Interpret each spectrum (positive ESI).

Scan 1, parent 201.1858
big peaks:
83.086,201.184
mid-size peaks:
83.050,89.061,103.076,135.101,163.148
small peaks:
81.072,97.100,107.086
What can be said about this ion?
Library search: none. No formula scored well. By mass alone: 103.076 C5H11O2+, 83.086 C6H11+. Eluted at 5.1 min.

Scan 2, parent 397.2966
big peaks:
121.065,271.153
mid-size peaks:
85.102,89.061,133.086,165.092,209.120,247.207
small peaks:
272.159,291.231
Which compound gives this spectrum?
Tentative composition C23H41O5+. A better scan would help confirm this. Eluted at 5.1 min.

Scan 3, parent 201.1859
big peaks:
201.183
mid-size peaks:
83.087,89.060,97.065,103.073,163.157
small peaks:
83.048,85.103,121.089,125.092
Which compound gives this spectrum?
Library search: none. No formula scored well. By mass alone: 89.060 C4H9O2+. Eluted at 5.1 min.

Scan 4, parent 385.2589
big peaks:
205.196 [C15H25+]
mid-size peaks:
79.055 [C6H7+],93.070 [C7H9+],121.101 [C9H13+],149.133 [C11H17+],385.259 [precursor]
small peaks:
95.086 [C7H11+],107.085 [C8H11+],135.116,206.199
Which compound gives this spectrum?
Tentative composition C21H37O6+. A better scan would help confirm this. Eluted at 5.1 min.

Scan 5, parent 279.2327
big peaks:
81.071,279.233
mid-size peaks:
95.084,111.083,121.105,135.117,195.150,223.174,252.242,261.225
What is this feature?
The ion is C18H31O2+. Eluted at 5.1 min.

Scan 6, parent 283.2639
big peaks:
95.086 [C7H11+],121.101 [C9H13+],135.118 [C10H15+],139.112 [C9H15O+],149.134 [C11H17+],153.129 [C10H17O+],247.243 [C18H31+ loss of 2 H2O]
mid-size peaks:
163.147,167.142,265.252
Which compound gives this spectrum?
The ion is C18H35O2+. A better scan would help confirm this. Eluted at 5.1 min.

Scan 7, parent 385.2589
big peaks:
205.196 [C15H25+]
mid-size peaks:
107.085 [C8H11+],121.101 [C9H13+],135.117 [C10H15+],149.134,385.257 [precursor]
small peaks:
79.055 [C6H7+],81.069 [C6H9+],83.087,93.071 [C7H9+]
Annotation?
Tentative composition C21H37O6+. A better scan would help confirm this. Eluted at 5.1 min.

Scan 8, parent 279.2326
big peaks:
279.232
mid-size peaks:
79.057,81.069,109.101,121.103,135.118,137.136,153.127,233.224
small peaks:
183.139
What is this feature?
The ion is C18H31O2+. Eluted at 5.1 min.

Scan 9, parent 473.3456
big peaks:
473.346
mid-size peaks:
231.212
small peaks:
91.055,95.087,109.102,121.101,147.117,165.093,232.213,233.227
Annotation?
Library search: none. No formula scored well. By mass alone: 147.117 C11H15+, 121.101 C9H13+, 109.102 C8H13+. Eluted at 5.2 min.

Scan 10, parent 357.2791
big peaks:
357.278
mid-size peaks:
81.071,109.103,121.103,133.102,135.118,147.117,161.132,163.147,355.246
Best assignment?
The ion is C24H37O2+. Eluted at 5.2 min.

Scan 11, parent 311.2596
big peaks:
81.071 [C6H9+],95.085 [C7H11+]
mid-size peaks:
83.091,93.072,107.087,109.102 [C8H13+],123.118 [C9H15+],135.116,149.138
small peaks:
137.133 [C10H17+]
Identity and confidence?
Tentative composition C19H35O3+. A better scan would help confirm this. Eluted at 5.2 min.

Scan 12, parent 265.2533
big peaks:
265.253 [precursor]
mid-size peaks:
81.071 [C6H9+],83.087 [C6H11+],97.102 [C7H13+],121.101 [C9H13+],135.118 [C10H15+],247.241
small peaks:
79.056,95.087,109.101 [C8H13+]
Annotation?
The ion is C18H33O+. Eluted at 5.2 min.

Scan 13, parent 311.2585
big peaks:
95.086 [C7H11+]
mid-size peaks:
81.069 [C6H9+],109.102 [C8H13+],135.119
small peaks:
83.086 [C6H11+],97.102 [C7H13+],121.104,174.995,233.220,254.251
Which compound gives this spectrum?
The ion is C19H35O3+. Likely class: Fatty Acyls. A better scan would help confirm this. Eluted at 5.2 min.

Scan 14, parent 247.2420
big peaks:
247.242 [precursor]
mid-size peaks:
93.071 [C7H9+],121.101 [C9H13+],135.117 [C10H15+]
small peaks:
79.055 [C6H7+],81.070 [C6H9+],95.088,107.086 [C8H11+],109.102 [C8H13+],149.131
Identity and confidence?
The ion is C18H31+. A better scan would help confirm this. Eluted at 5.2 min.

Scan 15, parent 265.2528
big peaks:
265.252 [precursor]
mid-size peaks:
81.071 [C6H9+],121.101 [C9H13+],135.117 [C10H15+],247.241
small peaks:
83.087,93.070 [C7H9+],95.086 [C7H11+],97.102 [C7H13+],149.132 [C11H17+]
Best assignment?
The ion is C18H33O+. Likely class: Fatty Acyls. Eluted at 5.2 min.

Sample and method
Organism or sample type: Homo sapiens
Acquired on: maXis
Method: maXis QTOF LC-MS
Project: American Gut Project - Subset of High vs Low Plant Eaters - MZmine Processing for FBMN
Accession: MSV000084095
